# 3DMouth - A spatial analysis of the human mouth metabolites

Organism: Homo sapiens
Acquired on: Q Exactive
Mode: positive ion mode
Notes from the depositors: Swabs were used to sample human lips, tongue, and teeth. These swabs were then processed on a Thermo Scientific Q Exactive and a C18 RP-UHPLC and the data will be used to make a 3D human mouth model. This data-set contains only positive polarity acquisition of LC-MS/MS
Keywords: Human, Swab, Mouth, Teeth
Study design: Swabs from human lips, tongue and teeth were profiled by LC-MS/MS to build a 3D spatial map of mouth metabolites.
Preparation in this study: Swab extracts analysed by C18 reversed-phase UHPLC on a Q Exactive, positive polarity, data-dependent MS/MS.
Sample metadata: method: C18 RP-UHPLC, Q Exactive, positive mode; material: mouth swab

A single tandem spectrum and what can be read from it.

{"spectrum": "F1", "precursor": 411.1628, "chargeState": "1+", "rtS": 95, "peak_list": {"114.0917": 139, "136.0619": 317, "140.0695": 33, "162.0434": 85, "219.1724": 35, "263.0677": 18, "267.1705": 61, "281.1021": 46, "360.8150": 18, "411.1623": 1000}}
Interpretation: Likely formula C16H22N6O7 ([M+H]+, ion C16H23N6O7+). A better scan would help confirm this.
Annotated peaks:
  411.1623 C16H23N6O7+ precursor
  267.1705 C14H23N2O3+ (C2N4O4 lost)
  162.0434 C8H6N2O2+•
  140.0695 C5H8N4O+•
  136.0619 C5H6N5+
  114.0917 C6H12NO+
